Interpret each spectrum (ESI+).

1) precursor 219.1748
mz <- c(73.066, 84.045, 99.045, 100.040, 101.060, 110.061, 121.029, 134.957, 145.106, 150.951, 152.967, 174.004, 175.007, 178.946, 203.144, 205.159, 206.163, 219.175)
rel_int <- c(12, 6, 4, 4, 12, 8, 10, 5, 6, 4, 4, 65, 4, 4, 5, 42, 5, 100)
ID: Tentative composition C15H23O+. A better scan would help confirm this. Eluted at 4.4 min.

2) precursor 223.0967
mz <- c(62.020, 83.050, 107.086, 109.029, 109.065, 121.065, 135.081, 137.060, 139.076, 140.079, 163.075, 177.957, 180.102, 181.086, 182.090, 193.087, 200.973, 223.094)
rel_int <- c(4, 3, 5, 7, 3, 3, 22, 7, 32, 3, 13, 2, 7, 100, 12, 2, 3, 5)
ann <- c(NA, NA, "C8H11+", "C6H5O2+", NA, NA, "C9H11O+ (C3H4O3 lost)", "C8H9O2+ (C4H6O2 lost)", "C8H11O2+ (C4H4O2 lost)", NA, "C10H11O2+ (C2H4O2 lost)", NA, NA, "C10H13O3+ (C2H2O lost)", NA, NA, NA, NA)
ID: Ion C12H15O4+, likely [M+H]+ of C12H14O4; structure open. Eluted at 4.4 min.

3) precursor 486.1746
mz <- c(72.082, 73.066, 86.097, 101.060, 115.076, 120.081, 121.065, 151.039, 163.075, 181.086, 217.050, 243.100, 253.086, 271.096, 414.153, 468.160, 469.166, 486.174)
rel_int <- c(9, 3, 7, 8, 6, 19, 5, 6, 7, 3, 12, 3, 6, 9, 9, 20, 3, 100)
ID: Fragments with one fitting formula: 120.081 C8H10N+, 115.076 C6H11O2+, 101.060 C5H9O2+, 86.097 C5H12N+, 73.066 C4H9O+, 72.082 C4H10N+. Often a marker: 120.081 (phenylalanine immonium), 86.097 (leucine or isoleucine immonium); isomers are possible. No confident formula. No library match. Eluted at 4.4 min.

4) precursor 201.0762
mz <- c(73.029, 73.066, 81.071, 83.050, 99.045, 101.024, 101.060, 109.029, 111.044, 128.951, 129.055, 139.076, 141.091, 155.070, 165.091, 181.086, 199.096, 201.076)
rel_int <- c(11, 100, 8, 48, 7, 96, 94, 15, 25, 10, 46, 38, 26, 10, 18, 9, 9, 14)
ann <- c("C3H5O2+", "C4H9O+", "C6H9+", "C5H7O+", "C5H7O2+", "C4H5O3+", "C5H9O2+", "C6H5O2+ (C3H8O3 lost)", "C6H7O2+ (C3H6O3 lost)", NA, "C6H9O3+ (C3H4O2 lost)", "C8H11O2+ (CH2O3 lost)", NA, "C8H11O3+ (CH2O2 lost)", NA, NA, NA, "C9H13O5+ precursor")
ID: Tentative composition C9H13O5+. Eluted at 4.4 min.

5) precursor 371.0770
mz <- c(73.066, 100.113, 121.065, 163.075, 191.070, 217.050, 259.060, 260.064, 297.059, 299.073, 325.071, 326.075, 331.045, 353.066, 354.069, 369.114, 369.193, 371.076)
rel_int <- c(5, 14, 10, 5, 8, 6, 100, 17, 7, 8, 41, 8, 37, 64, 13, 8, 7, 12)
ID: Fragments with one fitting formula: 121.065 C8H9O+, 100.113 C6H14N+. Tentative formulas, best first: C16H15F3N2O3P+ 0.69. Top candidate: [M+H]+ of C16H14F3N2O3P. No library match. Eluted at 4.5 min.

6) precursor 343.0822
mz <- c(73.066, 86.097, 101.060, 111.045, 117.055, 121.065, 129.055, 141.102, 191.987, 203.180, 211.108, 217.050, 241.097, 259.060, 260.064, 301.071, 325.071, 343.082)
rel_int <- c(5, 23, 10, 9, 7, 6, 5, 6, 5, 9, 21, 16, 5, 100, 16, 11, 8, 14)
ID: Fragments with one fitting formula: 129.055 C6H9O3+, 121.065 C8H9O+, 117.055 C5H9O3+, 111.045 C6H7O2+, 101.060 C5H9O2+, 86.097 C5H12N+, 73.066 C4H9O+. Often a marker: 86.097 (leucine or isoleucine immonium); isomers are possible. No confident formula. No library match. Eluted at 4.5 min.

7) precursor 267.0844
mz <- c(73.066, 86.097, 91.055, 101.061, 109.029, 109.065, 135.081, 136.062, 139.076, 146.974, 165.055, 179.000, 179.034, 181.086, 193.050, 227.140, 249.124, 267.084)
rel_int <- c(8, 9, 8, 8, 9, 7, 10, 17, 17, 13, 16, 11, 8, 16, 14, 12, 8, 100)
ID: Fragments with one fitting formula: 136.062 C5H6N5+, 135.081 C9H11O+, 109.065 C7H9O+, 109.029 C6H5O2+, 101.061 C5H9O2+, 91.055 C7H7+, 86.097 C5H12N+, 73.066 C4H9O+. Often a marker: 136.062 (protonated adenine), 91.055 (benzyl or tropylium), 86.097 (leucine or isoleucine immonium); isomers are possible. No confident formula. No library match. Eluted at 4.5 min.

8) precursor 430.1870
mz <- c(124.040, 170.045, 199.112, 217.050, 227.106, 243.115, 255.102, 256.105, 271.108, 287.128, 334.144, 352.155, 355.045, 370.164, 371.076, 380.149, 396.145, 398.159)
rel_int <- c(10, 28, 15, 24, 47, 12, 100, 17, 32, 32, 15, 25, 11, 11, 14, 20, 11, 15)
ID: Likely metal adduct ion. Eluted at 4.5 min.

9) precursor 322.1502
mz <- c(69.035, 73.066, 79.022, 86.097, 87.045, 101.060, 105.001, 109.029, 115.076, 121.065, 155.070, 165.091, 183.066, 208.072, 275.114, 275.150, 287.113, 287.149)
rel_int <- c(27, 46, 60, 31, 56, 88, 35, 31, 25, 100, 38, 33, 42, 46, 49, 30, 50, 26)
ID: Fragments with one fitting formula: 121.065 C8H9O+, 115.076 C6H11O2+, 109.029 C6H5O2+, 101.060 C5H9O2+, 87.045 C4H7O2+, 86.097 C5H12N+, 73.066 C4H9O+, 69.035 C4H5O+. Often a marker: 86.097 (leucine or isoleucine immonium); isomers are possible. No confident formula. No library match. Eluted at 4.5 min.

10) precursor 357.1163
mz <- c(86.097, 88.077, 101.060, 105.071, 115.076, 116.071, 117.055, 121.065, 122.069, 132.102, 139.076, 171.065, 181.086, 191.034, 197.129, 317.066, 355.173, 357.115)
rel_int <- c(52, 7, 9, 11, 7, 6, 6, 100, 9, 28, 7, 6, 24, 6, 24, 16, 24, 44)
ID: Mass differences fit C6H8O6 to 181.086. Fragments with one fitting formula: 132.102 C6H14NO2+, 121.065 C8H9O+, 117.055 C5H9O3+, 116.071 C5H10NO2+, 115.076 C6H11O2+, 105.071 C8H9+, 101.060 C5H9O2+, 88.077 C4H10NO+, 86.097 C5H12N+. Often a marker: 86.097 (leucine or isoleucine immonium); isomers are possible. No confident formula. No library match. Eluted at 4.5 min.

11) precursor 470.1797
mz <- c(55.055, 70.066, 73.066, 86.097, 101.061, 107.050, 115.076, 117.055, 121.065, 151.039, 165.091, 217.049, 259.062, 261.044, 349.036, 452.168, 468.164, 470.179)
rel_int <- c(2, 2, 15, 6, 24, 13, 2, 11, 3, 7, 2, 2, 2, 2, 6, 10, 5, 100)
ann <- c("C4H7+", "C4H8N+", "C4H9O+", "C5H12N+", "C5H9O2+", "C7H7O+", "C6H11O2+", "C5H9O3+", "C8H9O+", "C8H7O3+", "C10H13O2+", "C10H10NaO4+", "C14H11O5+", NA, NA, "C23H27NNaO7+ (H2O lost)", NA, "C23H29NNaO8+ precursor")
ID: Tentative composition C23H29NNaO8+. This ion alone may not settle the call. Eluted at 4.5 min.

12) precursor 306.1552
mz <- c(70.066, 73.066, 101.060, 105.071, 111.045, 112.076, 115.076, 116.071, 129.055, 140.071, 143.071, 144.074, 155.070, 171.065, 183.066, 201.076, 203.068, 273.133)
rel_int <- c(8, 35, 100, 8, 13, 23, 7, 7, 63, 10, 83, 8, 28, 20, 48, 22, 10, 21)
ann <- c(NA, "C4H9O+", "C5H9O2+", "C8H9+", "C6H7O2+", NA, "C6H11O2+", NA, "C6H9O3+", NA, "C7H11O3+", NA, "C8H11O3+", "C8H11O4+", NA, "C9H13O5+", NA, NA)
ID: Tentative composition C13H24NO7+. Eluted at 4.5 min.

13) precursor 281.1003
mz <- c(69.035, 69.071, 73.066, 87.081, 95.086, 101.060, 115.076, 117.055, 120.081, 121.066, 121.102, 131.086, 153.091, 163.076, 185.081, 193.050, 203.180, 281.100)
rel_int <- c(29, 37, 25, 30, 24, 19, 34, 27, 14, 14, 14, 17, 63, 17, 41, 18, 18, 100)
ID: Fragments with one fitting formula: 131.086 C10H11+, 121.102 C9H13+, 121.066 C8H9O+, 120.081 C8H10N+, 117.055 C5H9O3+, 115.076 C6H11O2+, 101.060 C5H9O2+, 95.086 C7H11+, 87.081 C5H11O+, 73.066 C4H9O+, 69.071 C5H9+. Often a marker: 120.081 (phenylalanine immonium); isomers are possible. No confident formula. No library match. Eluted at 4.5 min.

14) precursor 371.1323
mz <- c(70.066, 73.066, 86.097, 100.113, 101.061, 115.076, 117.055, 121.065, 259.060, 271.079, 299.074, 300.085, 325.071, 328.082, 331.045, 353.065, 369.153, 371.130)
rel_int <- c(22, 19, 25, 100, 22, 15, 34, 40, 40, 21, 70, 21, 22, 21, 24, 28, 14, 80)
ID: Fragments with one fitting formula: 121.065 C8H9O+, 117.055 C5H9O3+, 115.076 C6H11O2+, 101.061 C5H9O2+, 100.113 C6H14N+, 86.097 C5H12N+. Often a marker: 86.097 (leucine or isoleucine immonium); isomers are possible. No confident formula. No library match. Eluted at 4.5 min.

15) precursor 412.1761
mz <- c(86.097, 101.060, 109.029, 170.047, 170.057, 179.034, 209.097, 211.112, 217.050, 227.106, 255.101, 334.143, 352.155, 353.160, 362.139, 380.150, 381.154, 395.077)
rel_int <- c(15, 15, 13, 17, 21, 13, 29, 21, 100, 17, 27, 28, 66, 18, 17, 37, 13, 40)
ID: Mass differences fit C8H13NO5 to 209.097. Fragments with one fitting formula: 109.029 C6H5O2+, 101.060 C5H9O2+, 86.097 C5H12N+. Often a marker: 86.097 (leucine or isoleucine immonium); isomers are possible. No confident formula. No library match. Eluted at 4.6 min.

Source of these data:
Organism: Fusarium fujikuroi
MS platform: Q Exactive
Treatment: unconditioned medium control
Medium: low-nitrogen ICI medium (6 mM NH4NO3)
Material: culture extract
Data set: Fusarium
